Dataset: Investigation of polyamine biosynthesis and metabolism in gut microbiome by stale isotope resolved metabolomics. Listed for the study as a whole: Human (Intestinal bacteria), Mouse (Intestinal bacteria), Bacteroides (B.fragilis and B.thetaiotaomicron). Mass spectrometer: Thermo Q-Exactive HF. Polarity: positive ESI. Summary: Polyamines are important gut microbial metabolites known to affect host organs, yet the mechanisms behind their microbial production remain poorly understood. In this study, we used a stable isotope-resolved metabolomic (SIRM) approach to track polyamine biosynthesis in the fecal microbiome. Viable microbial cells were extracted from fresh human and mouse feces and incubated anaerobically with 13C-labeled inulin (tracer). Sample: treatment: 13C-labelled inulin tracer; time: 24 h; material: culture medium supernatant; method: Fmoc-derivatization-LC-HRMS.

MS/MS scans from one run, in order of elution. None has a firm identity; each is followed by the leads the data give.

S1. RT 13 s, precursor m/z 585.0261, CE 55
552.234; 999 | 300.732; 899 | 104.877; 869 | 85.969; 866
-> Reads as inorganic or metal-containing ion.

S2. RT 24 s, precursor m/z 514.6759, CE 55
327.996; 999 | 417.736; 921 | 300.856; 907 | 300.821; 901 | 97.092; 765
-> Reads as inorganic or metal-containing ion.

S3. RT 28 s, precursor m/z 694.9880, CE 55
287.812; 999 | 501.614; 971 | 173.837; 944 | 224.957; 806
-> Reads as inorganic or metal-containing ion.

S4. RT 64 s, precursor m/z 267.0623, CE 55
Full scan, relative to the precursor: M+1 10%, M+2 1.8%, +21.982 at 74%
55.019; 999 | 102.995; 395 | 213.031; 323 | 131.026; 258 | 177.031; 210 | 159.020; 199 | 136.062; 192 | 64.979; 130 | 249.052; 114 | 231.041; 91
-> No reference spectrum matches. Formula: undetermined. Neutral losses: H2O to 249.052, 3 H2O to 213.031.

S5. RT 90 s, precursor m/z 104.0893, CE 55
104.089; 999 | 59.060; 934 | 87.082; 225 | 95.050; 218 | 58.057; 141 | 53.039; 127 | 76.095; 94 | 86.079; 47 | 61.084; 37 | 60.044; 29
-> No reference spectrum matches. Formula: undetermined. The spectrum may be mixed.

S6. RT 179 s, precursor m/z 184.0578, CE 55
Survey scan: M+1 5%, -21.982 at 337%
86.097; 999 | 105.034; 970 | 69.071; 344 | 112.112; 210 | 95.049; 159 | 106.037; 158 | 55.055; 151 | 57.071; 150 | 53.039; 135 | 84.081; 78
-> The ion is C6H11NNaO4+. This ion alone may not settle the call. Much of the strong signal is not assigned to this ion.

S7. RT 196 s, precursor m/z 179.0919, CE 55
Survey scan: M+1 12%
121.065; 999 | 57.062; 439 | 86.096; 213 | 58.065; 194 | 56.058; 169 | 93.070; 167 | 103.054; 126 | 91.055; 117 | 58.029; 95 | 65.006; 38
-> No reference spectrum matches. Formula: undetermined. Small ions: 58.029 C2H4NO+.

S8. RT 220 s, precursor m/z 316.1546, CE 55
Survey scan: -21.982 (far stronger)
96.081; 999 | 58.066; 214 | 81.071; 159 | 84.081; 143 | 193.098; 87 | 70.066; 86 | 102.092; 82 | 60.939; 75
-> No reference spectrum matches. Formula: undetermined. Small ions: 96.081 C6H10N+, 84.081 C5H10N+.

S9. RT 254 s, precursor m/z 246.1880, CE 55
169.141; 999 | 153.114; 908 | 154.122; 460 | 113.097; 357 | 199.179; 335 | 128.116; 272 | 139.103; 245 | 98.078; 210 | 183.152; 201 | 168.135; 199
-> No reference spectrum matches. Formula: undetermined.

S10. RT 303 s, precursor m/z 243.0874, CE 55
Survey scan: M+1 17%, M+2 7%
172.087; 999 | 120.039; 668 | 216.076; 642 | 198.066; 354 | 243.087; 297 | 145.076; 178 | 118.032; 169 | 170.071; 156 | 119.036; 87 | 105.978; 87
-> Fragments: 216.076 C11H10N3O2+, 198.066 C11H8N3O+, 172.087 C10H10N3+, 170.071 C10H8N3+, 145.076 C9H9N2+, 119.036 C5H3N4+. [M+H]+ of C12H10N4O2, probably lumichrome, Cc1cc2nc3[nH]c(=O)[nH]c(=O)c3nc2cc1C. Likely class: Pteridines and derivatives.
Chance of each structure for C12H10N4O2 [M+H]+: lumichrome, Cc1cc2nc3[nH]c(=O)[nH]c(=O)c3nc2cc1C (0.89); not listed (0.11)

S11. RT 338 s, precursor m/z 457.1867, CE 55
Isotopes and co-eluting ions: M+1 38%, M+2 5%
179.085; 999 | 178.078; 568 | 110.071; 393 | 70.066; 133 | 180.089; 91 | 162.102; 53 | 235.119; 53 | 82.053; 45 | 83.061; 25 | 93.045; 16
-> Tentative composition C26H25N4O4+.
Chance of each structure for C26H26N4O5 [M+H-H2O]+: O=C(NC(Cc1cnc[nH]1)C(=O)N1CCCC1C(=O)O)OCC1c2ccccc2-c2ccccc21 (0.30); not listed (0.70)

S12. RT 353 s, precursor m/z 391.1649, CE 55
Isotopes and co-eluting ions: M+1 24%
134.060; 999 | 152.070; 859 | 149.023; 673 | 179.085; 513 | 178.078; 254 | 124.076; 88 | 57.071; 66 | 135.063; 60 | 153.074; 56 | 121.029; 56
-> Peaks explained: 152.070 C8H10NO2+, 134.060 C8H8NO+. Tentative composition C23H23N2O4+.
Chance of each structure for C23H22N2O4 [M+H]+: Cc1ncc(CO)c(CNC(=O)OCC2c3ccccc3-c3ccccc32)c1O (in silico) (0.13); not listed (0.87)

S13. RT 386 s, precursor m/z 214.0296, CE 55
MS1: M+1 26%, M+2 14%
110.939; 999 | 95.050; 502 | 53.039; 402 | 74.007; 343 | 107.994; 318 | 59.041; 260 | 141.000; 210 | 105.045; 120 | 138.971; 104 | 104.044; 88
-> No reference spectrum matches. Formula: undetermined. Small ions: 105.045 C6H5N2+, 95.050 C6H7O+.

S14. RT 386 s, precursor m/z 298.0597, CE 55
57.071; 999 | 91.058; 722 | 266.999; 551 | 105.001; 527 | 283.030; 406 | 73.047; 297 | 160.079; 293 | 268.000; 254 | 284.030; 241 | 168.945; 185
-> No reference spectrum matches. Formula: undetermined.

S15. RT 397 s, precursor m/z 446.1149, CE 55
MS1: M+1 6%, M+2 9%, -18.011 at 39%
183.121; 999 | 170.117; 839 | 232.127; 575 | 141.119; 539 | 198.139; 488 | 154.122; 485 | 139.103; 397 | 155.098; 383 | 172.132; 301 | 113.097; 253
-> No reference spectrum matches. Formula: undetermined. Small ions: 113.097 C7H13O+.

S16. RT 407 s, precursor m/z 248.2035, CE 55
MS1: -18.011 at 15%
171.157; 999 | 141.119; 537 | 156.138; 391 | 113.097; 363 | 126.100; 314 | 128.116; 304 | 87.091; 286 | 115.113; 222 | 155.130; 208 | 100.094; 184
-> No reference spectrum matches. Formula: undetermined.

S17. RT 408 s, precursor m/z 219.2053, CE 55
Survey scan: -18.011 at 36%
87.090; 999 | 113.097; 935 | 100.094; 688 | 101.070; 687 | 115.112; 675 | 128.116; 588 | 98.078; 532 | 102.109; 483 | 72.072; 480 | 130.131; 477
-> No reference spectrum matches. Formula: undetermined.

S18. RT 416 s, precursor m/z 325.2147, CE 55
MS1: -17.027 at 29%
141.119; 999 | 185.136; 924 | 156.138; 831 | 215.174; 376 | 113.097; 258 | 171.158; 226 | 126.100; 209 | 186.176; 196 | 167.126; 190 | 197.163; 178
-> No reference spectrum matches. Formula: undetermined. Small ions: 113.097 C7H13O+.

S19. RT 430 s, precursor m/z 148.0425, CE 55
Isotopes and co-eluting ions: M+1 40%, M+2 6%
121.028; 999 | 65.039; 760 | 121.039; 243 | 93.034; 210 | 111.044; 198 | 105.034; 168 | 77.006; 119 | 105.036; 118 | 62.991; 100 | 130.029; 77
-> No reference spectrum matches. Formula: undetermined. Neutral losses: HNCO to 105.036.

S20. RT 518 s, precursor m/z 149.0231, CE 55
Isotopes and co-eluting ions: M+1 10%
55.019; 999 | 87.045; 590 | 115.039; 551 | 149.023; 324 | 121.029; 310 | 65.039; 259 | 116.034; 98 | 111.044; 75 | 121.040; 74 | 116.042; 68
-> The ion is C8H5O3+.

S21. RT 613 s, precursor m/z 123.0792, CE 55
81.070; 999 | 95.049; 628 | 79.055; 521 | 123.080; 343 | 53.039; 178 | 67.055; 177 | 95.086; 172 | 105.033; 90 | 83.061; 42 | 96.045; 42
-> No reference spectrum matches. Formula: undetermined. Small ions: 95.086 C7H11+, 95.049 C6H7O+, 81.070 C6H9+, 79.055 C6H7+. The spectrum may be mixed.

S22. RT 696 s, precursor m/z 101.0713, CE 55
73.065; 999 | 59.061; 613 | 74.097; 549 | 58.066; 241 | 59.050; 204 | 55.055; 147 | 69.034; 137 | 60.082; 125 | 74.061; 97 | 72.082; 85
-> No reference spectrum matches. Formula: undetermined. Neutral losses: C2H2O to 59.061. Small ions: 74.061 C3H8NO+. The spectrum may be mixed.

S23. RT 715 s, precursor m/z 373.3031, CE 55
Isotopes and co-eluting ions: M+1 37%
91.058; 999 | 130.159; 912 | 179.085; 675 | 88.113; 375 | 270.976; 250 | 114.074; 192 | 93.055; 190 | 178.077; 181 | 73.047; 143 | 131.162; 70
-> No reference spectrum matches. Formula: undetermined. Small ions: 130.159 C8H20N+, 93.055 C3H9O3+, 88.113 C5H14N+.

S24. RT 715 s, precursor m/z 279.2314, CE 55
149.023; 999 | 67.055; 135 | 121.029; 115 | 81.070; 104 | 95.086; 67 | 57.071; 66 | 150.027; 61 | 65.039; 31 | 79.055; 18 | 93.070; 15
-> The ion is C18H31O2+. Much of the strong signal is not assigned to this ion. The spectrum may be mixed.

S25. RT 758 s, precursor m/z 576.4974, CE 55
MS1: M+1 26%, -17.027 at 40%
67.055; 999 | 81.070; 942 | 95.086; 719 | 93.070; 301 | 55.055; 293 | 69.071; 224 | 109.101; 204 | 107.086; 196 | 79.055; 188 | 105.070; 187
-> A weak lead: FA 36:5;O2, C36H62O4, [M+NH4]+.

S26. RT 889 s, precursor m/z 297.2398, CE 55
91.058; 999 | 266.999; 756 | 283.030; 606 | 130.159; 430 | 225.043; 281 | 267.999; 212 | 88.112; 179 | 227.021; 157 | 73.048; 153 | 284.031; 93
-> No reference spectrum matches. Formula: undetermined. Small ions: 130.159 C8H20N+, 88.112 C5H14N+.

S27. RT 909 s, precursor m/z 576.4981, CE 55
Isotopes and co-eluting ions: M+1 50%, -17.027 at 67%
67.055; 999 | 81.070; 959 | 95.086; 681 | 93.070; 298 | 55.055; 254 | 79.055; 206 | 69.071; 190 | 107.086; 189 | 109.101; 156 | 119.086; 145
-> Fragments: 95.086 C7H11+, 81.070 C6H9+, 67.055 C5H7+. A weak lead: FA 36:5;O2, C36H62O4, [M+NH4]+.

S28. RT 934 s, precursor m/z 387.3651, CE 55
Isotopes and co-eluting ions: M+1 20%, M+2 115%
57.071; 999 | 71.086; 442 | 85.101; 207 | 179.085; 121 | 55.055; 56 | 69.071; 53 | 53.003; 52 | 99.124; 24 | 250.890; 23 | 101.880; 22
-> Tentative composition C24H51OS+.
Chance of each structure for C24H50OS [M+H]+: 1-dodecylsulfinyldodecane, CCCCCCCCCCCCS(=O)CCCCCCCCCCCC (0.46); not listed (0.54)

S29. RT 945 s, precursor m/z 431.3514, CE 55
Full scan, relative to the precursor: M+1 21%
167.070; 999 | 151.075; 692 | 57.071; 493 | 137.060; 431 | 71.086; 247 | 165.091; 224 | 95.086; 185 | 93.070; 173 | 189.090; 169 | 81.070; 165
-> Tentative composition C28H47O3+.
Chance of each structure for C28H46O3 [M+H]+: CC(=CCC1=C(O)C(C)=C(C)C(=O)C1=O)CCCC(C)CCCC(C)CCCC(C)C (0.09); CC1=C(C)C2=C(CCC(C)(CCCC(C)CCCC(C)CCCC(C)C)O2)C(=O)C1=O (0.07); COC1=C(CC=C(C)CCCC(C)CCCC(C)CCCC(C)C)C(=O)C(C)=CC1=O (0.04); Cc1c(O)cc2c(c1C)OC(C)(CCCC(C)CCCC(C)CCCC(C)C)CC2=O (0.03); not listed (0.77)

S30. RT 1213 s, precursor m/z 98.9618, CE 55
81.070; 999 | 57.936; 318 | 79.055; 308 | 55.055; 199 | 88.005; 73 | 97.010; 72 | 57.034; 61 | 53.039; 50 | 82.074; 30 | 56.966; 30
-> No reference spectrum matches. Formula: undetermined.

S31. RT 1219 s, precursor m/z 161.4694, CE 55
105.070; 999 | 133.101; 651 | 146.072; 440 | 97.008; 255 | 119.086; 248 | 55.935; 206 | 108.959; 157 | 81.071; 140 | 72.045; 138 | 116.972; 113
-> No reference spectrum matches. Formula: undetermined.

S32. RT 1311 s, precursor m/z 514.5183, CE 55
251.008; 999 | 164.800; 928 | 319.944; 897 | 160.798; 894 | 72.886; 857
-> Reads as inorganic or metal-containing ion.

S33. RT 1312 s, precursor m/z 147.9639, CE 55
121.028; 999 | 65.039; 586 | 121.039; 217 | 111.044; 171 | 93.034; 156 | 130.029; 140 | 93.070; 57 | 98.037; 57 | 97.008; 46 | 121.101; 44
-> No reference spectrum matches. Formula: undetermined. The spectrum may be mixed.

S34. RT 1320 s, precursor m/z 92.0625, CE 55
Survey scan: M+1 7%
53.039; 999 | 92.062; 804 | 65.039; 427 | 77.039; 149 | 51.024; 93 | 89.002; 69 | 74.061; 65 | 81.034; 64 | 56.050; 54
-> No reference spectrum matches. Formula: undetermined. Small ions: 77.039 C6H5+.
